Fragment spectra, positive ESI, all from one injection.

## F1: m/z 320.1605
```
320.161 <7> [C16H22N3O4+ precursor]
263.139 <13> [C14H19N2O3+ (loss of C2H3NO)]
205.097 <5> [C11H13N2O2+]
189.069 <3>
188.071 <14> [C11H10NO2+]
177.102 <13> [C10H13N2O+]
173.092 <10> [C7H13N2O3+]
161.074 <10>
155.082 <44> [C7H11N2O2+]
132.102 <3>
130.065 <5> [C9H8N+]
127.087 <100> [C6H11N2O+]
120.081 <23> [C8H10N+]
116.071 <40> [C5H10NO2+]
113.071 <32> [C5H9N2O+]
86.097 <6> [C5H12N+]
70.065 <87> [C4H8N+]
```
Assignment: [M+H]+ of C16H21N3O4; a weak lead is Gly-Phe-Pro, NCC(=O)NC(Cc1ccccc1)C(=O)N1CCCC1C(=O)O or something close to it. Retention time: 2.4 min.
Ranked candidates for C16H21N3O4 [M+H]+: 0.34 Gly-Phe-Pro, NCC(=O)NC(Cc1ccccc1)C(=O)N1CCCC1C(=O)O | 0.15 Gly-Pro-Phe, NCC(=O)N1CCCC1C(=O)NC(Cc1ccccc1)C(=O)O | 0.51 other

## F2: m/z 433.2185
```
433.220 <84> [C20H29N6O5+ precursor]
305.161 <4> [C15H21N4O3+]
286.151 <100> [C11H20N5O4+]
269.125 <5> [C11H17N4O4+]
268.141 <18> [C11H18N5O3+]
252.098 <4> [C11H14N3O4+]
251.114 <12> [C11H15N4O3+]
240.146 <9> [C10H18N5O2+]
227.103 <4> [C10H15N2O4+]
226.119 <4>
209.092 <20> [C10H13N2O3+]
208.109 <4>
206.093 <4>
181.097 <13> [C9H13N2O2+]
166.086 <21> [C9H12NO2+]
154.061 <6> [C6H8N3O2+]
140.082 <6> [C6H10N3O+]
129.066 <5> [C5H9N2O2+]
120.081 <32> [C8H10N+]
116.071 <8> [C5H10NO2+]
115.087 <14> [C5H11N2O+]
113.071 <5> [C5H9N2O+]
112.087 <17> [C5H10N3+]
95.060 <3>
86.097 <13> [C5H12N+]
84.045 <15> [C4H6NO+]
72.081 <6> [C4H10N+]
70.066 <46> [C4H8N+]
```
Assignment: Ion C20H29N6O5+, likely [M+H]+ of C20H28N6O5; structure open. Retention time: 2.4 min.
Ranked candidates: 0.16 N=C(N)NCCCC(NC(=O)C1CCC(=O)N1)C(=O)NC(Cc1ccccc1)C(=O)O as [M+H]+ (in silico) | 0.05 Glu-Arg-Phe, NC(N)=NCCCC(NC(=O)C(N)CCC(=O)O)C(=O)NC(Cc1ccccc1)C(=O)O as [M+H-H2O]+ | 0.79 other

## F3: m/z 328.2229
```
328.223 <11> [C16H30N3O4+ precursor]
231.170 <6> [C11H23N2O3+ (loss of C5H7NO)]
229.155 <25> [C11H21N2O3+ (loss of C5H9NO)]
215.139 <3>
197.128 <31> [C10H17N2O2+]
185.165 <4> [C10H21N2O+]
169.134 <67> [C9H17N2O+]
116.071 <7> [C5H10NO2+]
86.097 <5> [C5H12N+]
72.081 <15> [C4H10N+]
70.065 <100> [C4H8N+]
```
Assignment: [M+H]+ of C16H29N3O4; a weak lead is Diprotin B, CC(C)CC(NC(=O)C1CCCN1C(=O)C(N)C(C)C)C(=O)O or something close to it. Likely class: Carboxylic acids and derivatives. Retention time: 2.4 min.
Ranked candidates for C16H29N3O4 [M+H]+: 0.30 Diprotin B, CC(C)CC(NC(=O)C1CCCN1C(=O)C(N)C(C)C)C(=O)O | 0.11 CCC(C)C(NC(=O)C1CCCN1C(=O)C(N)C(C)C)C(=O)O | 0.59 other

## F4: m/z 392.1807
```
392.182 <8> [C19H26N3O6+ precursor]
277.155 <5> [C15H21N2O3+]
249.160 <19> [C14H21N2O2+]
245.113 <54> [C10H17N2O5+]
227.103 <7> [C10H15N2O4+]
217.134 <10> [C13H17N2O+]
199.108 <9> [C9H15N2O3+]
148.061 <3>
136.076 <26> [C8H10NO+]
120.081 <22> [C8H10N+]
116.071 <27> [C5H10NO2+]
86.097 <18> [C5H12N+]
70.065 <100> [C4H8N+]
```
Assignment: Ion C19H26N3O6+, likely [M+H]+ of C19H25N3O6; structure open. Retention time: 2.4 min.
Ranked candidates for C19H25N3O6 [M+H]+: 0.09 Pro-Phe-Glu, O=C(O)CCC(NC(=O)C(Cc1ccccc1)NC(=O)C1CCCN1)C(=O)O | 0.09 Pro-Glu-Phe, O=C(O)CCC(NC(=O)C1CCCN1)C(=O)NC(Cc1ccccc1)C(=O)O | 0.03 COC(=O)C(CC(=O)O)NC(=O)C1CCCN1C(=O)C(N)Cc1ccccc1 (in silico) | 0.79 other

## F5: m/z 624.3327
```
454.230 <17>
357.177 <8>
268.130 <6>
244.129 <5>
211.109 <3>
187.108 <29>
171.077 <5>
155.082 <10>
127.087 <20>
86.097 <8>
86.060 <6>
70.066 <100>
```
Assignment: Fragments with one fitting formula: 171.077 C7H11N2O3+, 155.082 C7H11N2O2+, 86.097 C5H12N+, 86.060 C4H8NO+, 70.066 C4H8N+. Retention time: 2.5 min.

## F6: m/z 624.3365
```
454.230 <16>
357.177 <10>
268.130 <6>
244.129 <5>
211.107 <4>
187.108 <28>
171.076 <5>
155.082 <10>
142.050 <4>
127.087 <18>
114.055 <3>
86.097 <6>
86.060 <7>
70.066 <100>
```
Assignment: Fragments with one fitting formula: 86.097 C5H12N+, 86.060 C4H8NO+, 70.066 C4H8N+. Retention time: 2.4 min.

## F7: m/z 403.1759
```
403.176 <21> [C15H27N6O5S+ precursor]
375.181 <17> [C14H27N6O4S+ (loss of CO)]
284.197 <3>
272.136 <79> [C10H18N5O4+]
255.109 <7> [C10H15N4O4+]
233.150 <16>
215.139 <5> [C10H19N2O3+]
213.087 <14> [C9H13N2O4+]
200.151 <7> [C8H18N5O+]
195.076 <5> [C9H11N2O3+]
183.124 <7> [C8H15N4O+]
171.113 <10> [C8H15N2O2+]
143.118 <28> [C7H15N2O+]
112.087 <7> [C5H10N3+]
86.097 <100> [C5H12N+]
75.056 <3>
72.081 <3>
70.065 <17> [C4H8N+]
60.056 <5>
```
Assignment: Ion formula probably C15H27N6O5S+. Retention time: 2.4 min.
Ranked candidates for C15H28N6O6S [M+H-H2O]+: 0.47 Arg-Asp-Met, CSCCC(NC(=O)C(CC(=O)O)NC(=O)C(N)CCCN=C(N)N)C(=O)O | 0.53 other

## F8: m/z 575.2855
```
428.215 <5> [C18H30N5O7+]
331.161 <10> [C13H23N4O6+]
245.129 <13> [C14H17N2O2+]
226.119 <10> [C10H16N3O3+]
217.134 <27> [C13H17N2O+]
217.083 <3>
216.098 <5> [C8H14N3O4+]
126.055 <4> [C6H8NO2+]
120.081 <30> [C8H10N+]
115.087 <4> [C5H11N2O+]
98.060 <5> [C5H8NO+]
86.097 <6> [C5H12N+]
70.066 <100> [C4H8N+]
```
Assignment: [M+H]+ of C27H38N6O8; probably NC(=O)CCC(NC(=O)C1CCCN1C(=O)C1CCCN1C(=O)C(N)Cc1ccccc1)C(=O)NC(CO)C(=O)O or a near isomer. Likely class: Polypeptides. Retention time: 2.5 min.
Ranked candidates for C27H38N6O8 [M+H]+: 0.74 NC(=O)CCC(NC(=O)C1CCCN1C(=O)C1CCCN1C(=O)C(N)Cc1ccccc1)C(=O)NC(CO)C(=O)O | 0.26 other

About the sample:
Organism or sample type: Bacteroides thetaiotaomicron
Instrument: Q Exactive
Preparation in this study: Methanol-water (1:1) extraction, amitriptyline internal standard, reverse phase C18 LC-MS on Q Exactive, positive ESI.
Dose: 100 uL
Medium: diluted BHI
Method: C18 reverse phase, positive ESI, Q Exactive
Extract: methanol-water (1:1)
Strain: VPI-5482
Material: culture supernatant
Treatment: phloretin
Time: 6 h
Setting: anaerobic
Title: Bacteroides thetaiotaomicron
MassIVE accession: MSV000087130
